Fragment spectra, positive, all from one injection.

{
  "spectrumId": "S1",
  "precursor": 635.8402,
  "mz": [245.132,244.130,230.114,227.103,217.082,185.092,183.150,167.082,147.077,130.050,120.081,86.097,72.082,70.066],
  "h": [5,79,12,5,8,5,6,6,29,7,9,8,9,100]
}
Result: By mass alone: 147.077 C5H11N2O3+, 120.081 C8H10N+, 86.097 C5H12N+. Observed at 653 s.

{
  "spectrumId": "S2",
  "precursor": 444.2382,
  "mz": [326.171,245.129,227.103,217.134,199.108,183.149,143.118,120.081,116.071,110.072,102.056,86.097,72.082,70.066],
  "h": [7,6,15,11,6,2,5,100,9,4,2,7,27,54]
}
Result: By mass alone: 120.081 C8H10N+, 116.071 C5H10NO2+, 86.097 C5H12N+. Often a marker: 120.081 (phenylalanine immonium); isomers are possible. Observed at 656 s.

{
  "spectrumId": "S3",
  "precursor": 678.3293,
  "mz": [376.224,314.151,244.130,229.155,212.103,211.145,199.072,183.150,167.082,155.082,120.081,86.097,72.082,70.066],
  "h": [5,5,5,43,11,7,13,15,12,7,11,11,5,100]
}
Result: By mass alone: 167.082 C8H11N2O2+, 120.081 C8H10N+, 86.097 C5H12N+. Observed at 655 s.

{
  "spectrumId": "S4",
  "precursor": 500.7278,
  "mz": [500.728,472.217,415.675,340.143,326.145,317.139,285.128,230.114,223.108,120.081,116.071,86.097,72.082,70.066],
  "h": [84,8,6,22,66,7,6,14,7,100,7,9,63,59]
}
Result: By mass alone: 120.081 C8H10N+, 116.071 C5H10NO2+, 86.097 C5H12N+. Often a marker: 120.081 (phenylalanine immonium); isomers are possible. Observed at 651 s.

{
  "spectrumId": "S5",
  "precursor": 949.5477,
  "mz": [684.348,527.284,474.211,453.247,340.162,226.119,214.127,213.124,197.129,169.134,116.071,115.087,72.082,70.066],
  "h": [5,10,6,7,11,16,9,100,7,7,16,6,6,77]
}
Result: By mass alone: 169.134 C9H17N2O+, 116.071 C5H10NO2+, 115.087 C5H11N2O+. Observed at 650 s.

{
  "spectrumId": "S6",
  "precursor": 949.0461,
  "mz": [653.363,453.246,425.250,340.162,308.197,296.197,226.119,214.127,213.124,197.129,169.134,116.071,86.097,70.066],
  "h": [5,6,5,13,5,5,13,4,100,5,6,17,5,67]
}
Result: By mass alone: 169.134 C9H17N2O+, 116.071 C5H10NO2+. Observed at 650 s.

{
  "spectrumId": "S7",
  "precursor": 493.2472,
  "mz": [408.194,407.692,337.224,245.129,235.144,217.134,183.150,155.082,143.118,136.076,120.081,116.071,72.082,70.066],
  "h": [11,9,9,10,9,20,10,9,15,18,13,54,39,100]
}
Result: By mass alone: 143.118 C7H15N2O+, 136.076 C8H10NO+, 116.071 C5H10NO2+. Often a marker: 136.076 (tyrosine immonium); isomers are possible. Observed at 651 s.

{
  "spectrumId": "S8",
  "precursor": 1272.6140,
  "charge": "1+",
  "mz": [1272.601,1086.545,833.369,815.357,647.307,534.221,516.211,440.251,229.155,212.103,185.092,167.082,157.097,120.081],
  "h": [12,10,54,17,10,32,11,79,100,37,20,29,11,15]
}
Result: By mass alone: 167.082 C8H11N2O2+, 157.097 C7H13N2O2+, 120.081 C8H10N+. Often a marker: 120.081 (phenylalanine immonium); isomers are possible. Observed at 656 s.

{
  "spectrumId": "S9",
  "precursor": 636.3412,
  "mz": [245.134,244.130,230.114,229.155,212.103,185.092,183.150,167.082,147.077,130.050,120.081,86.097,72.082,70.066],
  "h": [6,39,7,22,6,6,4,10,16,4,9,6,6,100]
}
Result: By mass alone: 167.082 C8H11N2O2+, 147.077 C5H11N2O3+, 120.081 C8H10N+. Observed at 653 s.

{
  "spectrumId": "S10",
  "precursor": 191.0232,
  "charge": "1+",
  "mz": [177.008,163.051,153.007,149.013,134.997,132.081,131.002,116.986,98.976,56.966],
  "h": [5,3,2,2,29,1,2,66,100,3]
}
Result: Probably not a sample metabolite as such: calcium adduct ion, CaC5H11O5+. (p = 0.88). Observed at 654 s.

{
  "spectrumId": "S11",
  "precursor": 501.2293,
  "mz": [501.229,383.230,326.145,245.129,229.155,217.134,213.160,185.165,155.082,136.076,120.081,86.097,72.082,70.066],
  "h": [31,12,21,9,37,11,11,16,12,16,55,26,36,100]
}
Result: By mass alone: 136.076 C8H10NO+, 120.081 C8H10N+, 86.097 C5H12N+. Often a marker: 136.076 (tyrosine immonium), 120.081 (phenylalanine immonium), 86.097 (leucine or isoleucine immonium); isomers are possible. Observed at 654 s.

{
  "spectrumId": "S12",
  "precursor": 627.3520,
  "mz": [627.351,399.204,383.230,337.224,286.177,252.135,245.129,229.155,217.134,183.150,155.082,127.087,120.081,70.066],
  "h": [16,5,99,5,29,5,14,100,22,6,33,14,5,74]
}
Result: Tentatively Isoleucine, L-prolyl-phenylalanyl-prolylglycyl-prolyl-, CCC(C)C(NC(=O)C1CCCN1C(=O)CNC(=O)C1CCCN1C(=O)C(Cc1ccccc1)NC(=O)C1CCCN1)C(=O)O or a related isomer (C32H46N6O7, [M+H]+). Likely class: Polypeptides. (p = 0.53). Observed at 650 s.
Chance of each structure for C32H46N6O7 [M+H]+: Isoleucine, L-prolyl-phenylalanyl-prolylglycyl-prolyl-, CCC(C)C(NC(=O)C1CCCN1C(=O)CNC(=O)C1CCCN1C(=O)C(Cc1ccccc1)NC(=O)C1CCCN1)C(=O)O 41% | CC(C)CC(NC(=O)C1CCCN1C(=O)CNC(=O)C1CCCN1C(=O)C(Cc1ccccc1)NC(=O)C1CCCN1)C(=O)O (in silico) 3% | none of these 56%

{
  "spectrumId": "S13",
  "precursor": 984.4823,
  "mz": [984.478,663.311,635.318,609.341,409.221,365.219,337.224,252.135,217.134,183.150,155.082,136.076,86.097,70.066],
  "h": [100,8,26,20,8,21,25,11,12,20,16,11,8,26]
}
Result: Main product ions: 183.150 C10H19N2O+, 70.066 C4H8N+. Best ion formula, uncertain: C48H67N9NaO12+. (p = 0.59). Observed at 655 s.

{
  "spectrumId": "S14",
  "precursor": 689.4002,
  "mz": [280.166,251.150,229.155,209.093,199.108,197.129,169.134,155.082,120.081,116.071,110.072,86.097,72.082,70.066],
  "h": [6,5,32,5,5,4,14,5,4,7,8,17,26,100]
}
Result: By mass alone: 169.134 C9H17N2O+, 110.072 C5H8N3+, 86.097 C5H12N+. Often a marker: 86.097 (leucine or isoleucine immonium); isomers are possible. Observed at 657 s.

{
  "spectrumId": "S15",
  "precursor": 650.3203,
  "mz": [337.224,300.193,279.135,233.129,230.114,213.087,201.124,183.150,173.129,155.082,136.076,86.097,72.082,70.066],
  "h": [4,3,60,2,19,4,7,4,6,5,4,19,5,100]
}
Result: By mass alone: 173.129 C8H17N2O2+, 86.097 C5H12N+. Often a marker: 86.097 (leucine or isoleucine immonium); isomers are possible. Observed at 651 s.

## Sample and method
Organism: Pseudomonas frederiksbergensis
Acquired on: Q Exactive
Preparation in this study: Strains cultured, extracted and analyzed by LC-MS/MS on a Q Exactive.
Strain: OS210
Study: Tiny Earth JGI strains Batch 1
